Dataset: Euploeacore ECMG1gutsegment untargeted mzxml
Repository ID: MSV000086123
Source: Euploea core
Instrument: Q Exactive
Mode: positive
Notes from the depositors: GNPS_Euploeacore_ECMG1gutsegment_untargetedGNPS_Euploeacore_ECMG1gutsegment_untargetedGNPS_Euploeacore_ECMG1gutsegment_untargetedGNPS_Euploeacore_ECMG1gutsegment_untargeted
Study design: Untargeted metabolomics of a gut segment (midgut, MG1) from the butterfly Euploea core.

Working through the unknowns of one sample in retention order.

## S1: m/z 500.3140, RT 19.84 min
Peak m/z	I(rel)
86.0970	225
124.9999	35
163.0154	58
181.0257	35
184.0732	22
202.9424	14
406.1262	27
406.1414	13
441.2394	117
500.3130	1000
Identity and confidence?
A weak lead: LPC 18:3, C26H48NO7P, [M+H-H2O]+.
Peaks: 86.0970 C5H12N+; 124.9999 C2H6O4P+; 163.0154 C5H8O4P+; 181.0257 C5H10O5P+; 184.0732 C5H15NO4P+; 441.2394 C23H38O6P+ loss of C3H9N; 500.3130 C26H47NO6P+ (precursor)

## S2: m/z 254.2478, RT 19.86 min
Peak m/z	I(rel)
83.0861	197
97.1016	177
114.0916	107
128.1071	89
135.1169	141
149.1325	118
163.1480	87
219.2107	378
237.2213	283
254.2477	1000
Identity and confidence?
C16H32NO+; most likely C16H31NO as [M+H]+. No structure assigned. Class: Fatty Acyls.
Peaks: 83.0861 C6H11+; 97.1016 C7H13+; 114.0916 C6H12NO+; 128.1071 C7H14NO+; 135.1169 C10H15+; 219.2107 C16H27+ loss of H2O + NH3; 237.2213 C16H29O+ loss of NH3; 254.2477 C16H32NO+ (precursor)

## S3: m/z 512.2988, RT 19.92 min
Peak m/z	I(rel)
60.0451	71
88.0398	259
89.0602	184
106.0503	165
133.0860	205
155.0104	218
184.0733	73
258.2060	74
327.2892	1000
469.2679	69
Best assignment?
A weak lead: LPS 17:0, C23H46NO9P, [M+H]+.
Peaks: 60.0451 C2H6NO+; 88.0398 C3H6NO2+; 89.0602 C4H9O2+; 106.0503 C3H8NO3+; 133.0860 C6H13O3+; 155.0104 C3H8O5P+; 184.0733 C5H15NO4P+; 258.2060 C14H28NO3+; 327.2892 C20H39O3+

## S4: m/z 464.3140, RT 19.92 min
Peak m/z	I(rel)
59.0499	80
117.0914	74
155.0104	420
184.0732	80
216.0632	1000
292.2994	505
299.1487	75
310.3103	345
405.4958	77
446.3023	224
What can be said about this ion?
Probably LPE O-18:2, C23H46NO6P, as [M+H]+.
Peaks: 59.0499 C3H7O+; 117.0914 C6H13O2+; 155.0104 C3H8O5P+; 184.0732 C5H15NO4P+; 216.0632 C5H15NO6P+; 292.2994 C20H38N+; 310.3103 C20H40NO+; 446.3023 C23H45NO5P+ loss of H2O

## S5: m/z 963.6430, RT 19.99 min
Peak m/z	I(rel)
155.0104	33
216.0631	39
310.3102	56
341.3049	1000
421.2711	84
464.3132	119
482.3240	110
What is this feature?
Probably LPE 18:0, C23H48NO7P, as [2M+H]+. This ion alone may not settle the call.
Peaks: 310.3102 C20H40NO+; 341.3049 C21H41O3+; 464.3132 C23H47NO6P+; 482.3240 C23H49NO7P+

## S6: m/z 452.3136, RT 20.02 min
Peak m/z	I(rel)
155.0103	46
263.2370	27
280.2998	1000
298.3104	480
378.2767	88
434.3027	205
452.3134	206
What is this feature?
A weak lead: LPE O-17:1, C22H46NO6P, [M+H]+. A better scan would help confirm this.
Peaks: 155.0103 C3H8O5P+; 280.2998 C19H38N+; 298.3104 C19H40NO+; 378.2767 C19H41NO4P+ loss of C3H6O2; 434.3027 C22H45NO5P+ loss of H2O; 452.3134 C22H47NO6P+ (precursor)

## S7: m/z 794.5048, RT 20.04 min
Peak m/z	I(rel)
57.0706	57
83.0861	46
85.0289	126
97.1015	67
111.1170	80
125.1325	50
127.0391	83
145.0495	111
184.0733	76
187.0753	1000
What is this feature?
By mass alone: 127.0391 C6H7O3+, 125.1325 C9H17+, 111.1170 C8H15+, 97.1015 C7H13+, 85.0289 C4H5O2+, 57.0706 C4H9+.

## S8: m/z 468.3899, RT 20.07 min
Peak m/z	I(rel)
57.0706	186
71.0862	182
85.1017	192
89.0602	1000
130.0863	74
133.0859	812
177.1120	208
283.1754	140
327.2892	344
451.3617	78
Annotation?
C24H54NO7+; most likely C24H50O7 as [M+NH4]+. No structure assigned. Class: Organooxygen compounds.
Peaks: 57.0706 C4H9+; 71.0862 C5H11+; 85.1017 C6H13+; 283.1754 C12H27O7+; 451.3617 C24H51O7+ loss of NH3
Candidates for C24H50O7 [M+NH4]+, with the chance of each: Hexaethylene glycol monododecyl ether, CCCCCCCCCCCCOCCOCCOCCOCCOCCOCCO: 0.47; CCCCCCCCCCC(C)OCCOCCOCCOCCOCCOCCO (in silico): 0.03; other: 0.50

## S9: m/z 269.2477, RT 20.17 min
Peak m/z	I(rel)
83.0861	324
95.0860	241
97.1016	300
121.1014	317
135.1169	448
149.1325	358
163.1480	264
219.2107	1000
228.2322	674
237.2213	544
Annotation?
Composition C17H33O2+; not identified further. Class: Fatty Acyls.
Peaks: 83.0861 C6H11+; 95.0860 C7H11+; 97.1016 C7H13+; 121.1014 C9H13+; 135.1169 C10H15+; 219.2107 C16H27+ loss of CH6O2; 237.2213 C16H29O+ loss of CH4O

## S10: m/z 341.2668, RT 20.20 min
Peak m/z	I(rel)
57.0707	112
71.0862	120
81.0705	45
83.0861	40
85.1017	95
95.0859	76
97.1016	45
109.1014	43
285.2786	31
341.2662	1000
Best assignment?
Likely Triethylene Glycol Monododecyl Ether, CCCCCCCCCCCCOCCOCCOCCO or a close isomer (C18H38O4, [M+Na]+). Class: Organooxygen compounds. This ion alone may not settle the call.
Peaks: 57.0707 C4H9+; 71.0862 C5H11+; 81.0705 C6H9+; 83.0861 C6H11+; 85.1017 C6H13+; 95.0859 C7H11+; 97.1016 C7H13+; 109.1014 C8H13+; 341.2662 C18H38NaO4+ (precursor)

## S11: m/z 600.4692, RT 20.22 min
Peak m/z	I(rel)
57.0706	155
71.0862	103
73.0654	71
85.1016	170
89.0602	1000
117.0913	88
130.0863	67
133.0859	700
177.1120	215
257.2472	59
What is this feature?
Tentative composition C30H66NO10+. This spectrum alone may not be enough to confirm it.
Peaks: 57.0706 C4H9+; 71.0862 C5H11+; 73.0654 C4H9O+; 85.1016 C6H13+; 89.0602 C4H9O2+; 117.0913 C6H13O2+; 133.0859 C6H13O3+; 177.1120 C8H17O4+; 257.2472 C16H33O2+

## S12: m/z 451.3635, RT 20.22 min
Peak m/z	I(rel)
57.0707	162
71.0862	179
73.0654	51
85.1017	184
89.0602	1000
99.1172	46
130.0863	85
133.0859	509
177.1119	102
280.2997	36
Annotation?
Tentatively Hexaethylene glycol monododecyl ether, CCCCCCCCCCCCOCCOCCOCCOCCOCCOCCO or a related isomer (C24H50O7, [M+H]+). Class: Organooxygen compounds.
Peaks: 57.0707 C4H9+; 71.0862 C5H11+; 73.0654 C4H9O+; 85.1017 C6H13+; 99.1172 C7H15+
Candidates for C24H50O7 [M+H]+, with the chance of each: Hexaethylene glycol monododecyl ether, CCCCCCCCCCCCOCCOCCOCCOCCOCCOCCO: 0.55; other: 0.45

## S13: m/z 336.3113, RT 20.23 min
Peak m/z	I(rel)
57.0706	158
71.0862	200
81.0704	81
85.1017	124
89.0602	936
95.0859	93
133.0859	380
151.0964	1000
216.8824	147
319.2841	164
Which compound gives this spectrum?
Tentatively Triethylene Glycol Monododecyl Ether, CCCCCCCCCCCCOCCOCCOCCO or a related isomer (C18H38O4, [M+NH4]+). Class: Organooxygen compounds.
Peaks: 57.0706 C4H9+; 71.0862 C5H11+; 81.0704 C6H9+; 85.1017 C6H13+; 95.0859 C7H11+; 151.0964 C6H15O4+; 319.2841 C18H39O4+ loss of NH3
Candidates for C18H38O4 [M+NH4]+, with the chance of each: Triethylene Glycol Monododecyl Ether, CCCCCCCCCCCCOCCOCCOCCO: 0.69; 2-[2-[2-(10-methylundecoxy)ethoxy]ethoxy]ethanol, CC(C)CCCCCCCCCOCCOCCOCCO: 0.06; 2-[2-[2-(3-methylundecoxy)ethoxy]ethoxy]ethanol, CCCCCCCCC(C)CCOCCOCCOCCO: 0.05; 2-[2-[2-(9-methylundecoxy)ethoxy]ethoxy]ethanol, CCC(C)CCCCCCCCOCCOCCOCCO: 0.04; 2-[2-[2-(5-methylundecoxy)ethoxy]ethoxy]ethanol, CCCCCCC(C)CCCCOCCOCCOCCO: 0.03; other: 0.13

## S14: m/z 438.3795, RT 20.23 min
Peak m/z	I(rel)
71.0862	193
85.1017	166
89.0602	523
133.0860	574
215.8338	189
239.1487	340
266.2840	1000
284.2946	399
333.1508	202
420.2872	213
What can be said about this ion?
C23H52NO6+; most likely C23H48O6 as [M+NH4]+. No structure assigned.

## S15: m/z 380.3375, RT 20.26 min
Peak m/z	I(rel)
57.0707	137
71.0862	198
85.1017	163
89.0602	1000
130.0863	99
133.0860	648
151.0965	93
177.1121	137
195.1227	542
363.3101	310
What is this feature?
Likely 3,6,9,12-Tetraoxatetracosan-1-ol, CCCCCCCCCCCCOCCOCCOCCOCCO or a close isomer (C20H42O5, [M+NH4]+). Class: Organooxygen compounds.
Peaks: 57.0707 C4H9+; 71.0862 C5H11+; 85.1017 C6H13+; 151.0965 C6H15O4+; 195.1227 C8H19O5+; 363.3101 C20H43O5+ loss of NH3
Candidates for C20H42O5 [M+NH4]+, with the chance of each: 3,6,9,12-Tetraoxatetracosan-1-ol, CCCCCCCCCCCCOCCOCCOCCOCCO: 0.78; 2-[2-[2-[2-(5-methylundecoxy)ethoxy]ethoxy]ethoxy]ethanol, CCCCCCC(C)CCCCOCCOCCOCCOCCO: 0.05; other: 0.17

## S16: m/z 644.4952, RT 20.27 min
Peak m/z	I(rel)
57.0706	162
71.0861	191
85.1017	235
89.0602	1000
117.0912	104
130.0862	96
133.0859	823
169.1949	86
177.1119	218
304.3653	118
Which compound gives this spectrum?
Tentatively CCCCCCCCCCCCOCCOCCOCCOCCOCCOCCOCCOCCOCCOCCO or a related isomer (C32H66O11, [M+NH4]+). Class: Organooxygen compounds.
Peaks: 57.0706 C4H9+; 71.0861 C5H11+; 85.1017 C6H13+; 89.0602 C4H9O2+; 117.0912 C6H13O2+; 133.0859 C6H13O3+; 169.1949 C12H25+; 177.1119 C8H17O4+
Candidates for C32H66O11 [M+NH4]+, with the chance of each: CCCCCCCCCCCCOCCOCCOCCOCCOCCOCCOCCOCCOCCOCCO: 0.68; CCCCCCOCCOCCOCCOCCOCCOCCOCCOCCOCCOCCOCCCCCC: 0.04; CCCCCCCOCCOCCOCCOCCOCCOCCOCCOCCOCCOCCOCCCCC: 0.04; other: 0.24

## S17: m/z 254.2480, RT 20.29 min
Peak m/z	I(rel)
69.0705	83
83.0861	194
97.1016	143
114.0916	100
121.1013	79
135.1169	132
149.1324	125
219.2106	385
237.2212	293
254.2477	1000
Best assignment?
C16H32NO+; most likely C16H31NO as [M+H]+. No structure assigned. Class: Fatty Acyls.
Peaks: 69.0705 C5H9+; 83.0861 C6H11+; 97.1016 C7H13+; 114.0916 C6H12NO+; 121.1013 C9H13+; 135.1169 C10H15+; 219.2106 C16H27+ loss of H2O + NH3; 237.2212 C16H29O+ loss of NH3; 254.2477 C16H32NO+ (precursor)

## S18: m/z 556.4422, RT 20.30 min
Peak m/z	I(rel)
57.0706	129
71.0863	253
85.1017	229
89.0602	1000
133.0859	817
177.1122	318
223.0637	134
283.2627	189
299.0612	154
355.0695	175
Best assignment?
Tentatively Octaethylene glycol monododecyl ether, CCCCCCCCCCCCOCCOCCOCCOCCOCCOCCOCCOCCO or a related isomer (C28H58O9, [M+NH4]+). Class: Organooxygen compounds.
Peaks: 57.0706 C4H9+; 71.0863 C5H11+; 85.1017 C6H13+; 89.0602 C4H9O2+; 133.0859 C6H13O3+; 177.1122 C8H17O4+; 283.2627 C18H35O2+
Candidates for C28H58O9 [M+NH4]+, with the chance of each: Octaethylene glycol monododecyl ether, CCCCCCCCCCCCOCCOCCOCCOCCOCCOCCOCCOCCO: 0.67; other: 0.33

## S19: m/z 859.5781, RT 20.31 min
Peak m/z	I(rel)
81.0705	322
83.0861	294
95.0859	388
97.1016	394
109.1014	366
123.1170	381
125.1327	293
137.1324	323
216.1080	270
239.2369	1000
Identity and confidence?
By mass alone: 137.1324 C10H17+, 125.1327 C9H17+, 123.1170 C9H15+, 109.1014 C8H13+, 97.1016 C7H13+, 95.0859 C7H11+, 83.0861 C6H11+, 81.0705 C6H9+.

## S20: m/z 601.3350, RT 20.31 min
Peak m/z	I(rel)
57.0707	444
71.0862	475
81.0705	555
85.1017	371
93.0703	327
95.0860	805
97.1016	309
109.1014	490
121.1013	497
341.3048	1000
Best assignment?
Probably LPI 18:0, C27H53O12P, as [M+H]+.
Peaks: 57.0707 C4H9+; 71.0862 C5H11+; 81.0705 C6H9+; 85.1017 C6H13+; 93.0703 C7H9+; 95.0860 C7H11+; 97.1016 C7H13+; 109.1014 C8H13+; 121.1013 C9H13+; 341.3048 C21H41O3+

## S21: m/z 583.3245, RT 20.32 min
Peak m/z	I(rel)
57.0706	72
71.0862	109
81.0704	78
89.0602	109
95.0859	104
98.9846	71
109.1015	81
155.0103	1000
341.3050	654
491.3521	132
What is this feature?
Probably LPI 18:0, C27H53O12P, as [M+H-H2O]+.
Peaks: 57.0706 C4H9+; 71.0862 C5H11+; 81.0704 C6H9+; 89.0602 C4H9O2+; 95.0859 C7H11+; 98.9846 H4O4P+; 109.1015 C8H13+; 155.0103 C3H8O5P+; 341.3050 C21H41O3+

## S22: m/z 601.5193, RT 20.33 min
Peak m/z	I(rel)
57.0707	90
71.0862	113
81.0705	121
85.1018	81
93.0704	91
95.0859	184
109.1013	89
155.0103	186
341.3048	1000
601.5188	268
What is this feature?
Tentative composition C39H69O4+.
Peaks: 57.0707 C4H9+; 71.0862 C5H11+; 81.0705 C6H9+; 85.1018 C6H13+; 93.0704 C7H9+; 95.0859 C7H11+; 109.1013 C8H13+; 341.3048 C21H41O3+; 601.5188 C39H69O4+ (precursor)

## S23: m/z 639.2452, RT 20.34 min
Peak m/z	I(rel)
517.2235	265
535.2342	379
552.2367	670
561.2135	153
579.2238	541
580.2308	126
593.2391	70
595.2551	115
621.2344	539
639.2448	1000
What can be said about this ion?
C35H35N4O8+; most likely C35H34N4O8 as [M+H]+. No structure assigned. Class: Tetrapyrroles and derivatives.
Peaks: 561.2135 C33H29N4O5+ loss of C2H6O3; 579.2238 C33H31N4O6+ loss of C2H4O2; 593.2391 C34H33N4O6+ loss of CH2O2; 595.2551 C34H35N4O6+ loss of CO2; 621.2344 C35H33N4O7+ loss of H2O; 639.2448 C35H35N4O8+ (precursor)

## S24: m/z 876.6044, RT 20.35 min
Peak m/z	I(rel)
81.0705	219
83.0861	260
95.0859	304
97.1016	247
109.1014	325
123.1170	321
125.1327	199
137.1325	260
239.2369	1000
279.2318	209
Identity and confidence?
By mass alone: 137.1325 C10H17+, 125.1327 C9H17+, 123.1170 C9H15+, 109.1014 C8H13+, 97.1016 C7H13+, 95.0859 C7H11+, 83.0861 C6H11+, 81.0705 C6H9+.

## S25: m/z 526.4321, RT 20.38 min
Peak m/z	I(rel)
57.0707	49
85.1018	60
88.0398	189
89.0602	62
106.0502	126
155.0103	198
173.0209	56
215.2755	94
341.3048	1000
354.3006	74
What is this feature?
Tentative composition C27H60NO8+. This spectrum alone may not be enough to confirm it. Much of the strong signal is not assigned to this ion.

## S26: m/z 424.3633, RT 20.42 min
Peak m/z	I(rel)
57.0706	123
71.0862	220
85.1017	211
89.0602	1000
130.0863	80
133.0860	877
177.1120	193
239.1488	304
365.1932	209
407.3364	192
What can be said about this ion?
Likely Laureth-5, CCCCCCCCCCCCOCCOCCOCCOCCOCCO or a close isomer (C22H46O6, [M+NH4]+). Class: Organooxygen compounds.
Peaks: 57.0706 C4H9+; 71.0862 C5H11+; 85.1017 C6H13+; 239.1488 C10H23O6+; 407.3364 C22H47O6+ loss of NH3
Candidates for C22H46O6 [M+NH4]+, with the chance of each: Laureth-5, CCCCCCCCCCCCOCCOCCOCCOCCOCCO: 0.80; other: 0.20

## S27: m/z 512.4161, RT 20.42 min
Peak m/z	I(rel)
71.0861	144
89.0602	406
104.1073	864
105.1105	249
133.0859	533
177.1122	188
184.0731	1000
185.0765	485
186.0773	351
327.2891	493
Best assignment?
By mass alone: 104.1073 C5H14NO+, 89.0602 C4H9O2+, 71.0861 C5H11+. Commonly read as 104.1073 (choline), 89.0602 (polyethylene glycol unit), though other structures fit.

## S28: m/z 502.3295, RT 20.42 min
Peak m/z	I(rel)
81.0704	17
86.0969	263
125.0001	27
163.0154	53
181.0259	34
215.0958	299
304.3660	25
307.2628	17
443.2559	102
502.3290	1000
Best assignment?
Tentative composition C26H49NO6P+.
Peaks: 81.0704 C6H9+; 86.0969 C5H12N+; 125.0001 C2H6O4P+; 163.0154 C5H8O4P+; 181.0259 C5H10O5P+; 307.2628 C20H35O2+; 443.2559 C23H40O6P+ loss of C3H9N; 502.3290 C26H49NO6P+ (precursor)

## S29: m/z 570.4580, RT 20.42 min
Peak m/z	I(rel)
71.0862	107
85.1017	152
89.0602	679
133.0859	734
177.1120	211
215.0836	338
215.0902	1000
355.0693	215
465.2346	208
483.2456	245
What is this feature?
Tentative composition C29H64NO9+.

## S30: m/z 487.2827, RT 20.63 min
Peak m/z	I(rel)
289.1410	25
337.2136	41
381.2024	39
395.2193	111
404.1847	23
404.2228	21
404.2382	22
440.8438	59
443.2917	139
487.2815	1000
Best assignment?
Tentative composition C30H40NaO4+.
Peaks: 289.1410 C15H22NaO4+; 337.2136 C21H30NaO2+; 381.2024 C22H30NaO4+; 395.2193 C23H32NaO4+ loss of C7H8; 443.2917 C29H40NaO2+ loss of CO2; 487.2815 C30H40NaO4+ (precursor)

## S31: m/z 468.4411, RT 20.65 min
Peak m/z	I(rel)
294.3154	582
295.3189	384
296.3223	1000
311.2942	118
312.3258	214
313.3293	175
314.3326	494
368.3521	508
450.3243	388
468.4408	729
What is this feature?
Tentative composition C29H58NO3+.

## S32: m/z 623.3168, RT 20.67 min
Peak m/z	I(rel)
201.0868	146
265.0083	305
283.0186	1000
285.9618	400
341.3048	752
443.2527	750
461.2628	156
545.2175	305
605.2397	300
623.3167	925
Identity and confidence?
Probably LPI 18:0, C27H53O12P, as [M+Na]+.
Peaks: 265.0083 C6H11NaO8P+; 283.0186 C6H13NaO9P+; 341.3048 C21H41O3+; 443.2527 C21H41NaO6P+; 461.2628 C21H43NaO7P+; 623.3167 C27H53NaO12P+ (precursor)

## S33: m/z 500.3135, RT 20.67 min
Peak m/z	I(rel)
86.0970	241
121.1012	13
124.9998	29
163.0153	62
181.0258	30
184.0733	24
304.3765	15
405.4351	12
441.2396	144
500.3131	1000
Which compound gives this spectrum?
A weak lead: LPC 18:3, C26H48NO7P, [M+H-H2O]+.
Peaks: 86.0970 C5H12N+; 121.1012 C9H13+; 124.9998 C2H6O4P+; 163.0153 C5H8O4P+; 181.0258 C5H10O5P+; 184.0733 C5H15NO4P+; 441.2396 C23H38O6P+ loss of C3H9N; 500.3131 C26H47NO6P+ (precursor)

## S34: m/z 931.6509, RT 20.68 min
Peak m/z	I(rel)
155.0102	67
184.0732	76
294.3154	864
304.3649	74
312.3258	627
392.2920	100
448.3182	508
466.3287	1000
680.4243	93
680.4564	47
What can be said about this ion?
Tentative composition C46H97N2O12P2+.
Peaks: 155.0102 C3H8O5P+; 184.0732 C5H15NO4P+; 294.3154 C20H40N+; 312.3258 C20H42NO+; 392.2920 C20H43NO4P+; 448.3182 C23H47NO5P+; 466.3287 C23H49NO6P+; 680.4243 C30H68NO11P2+
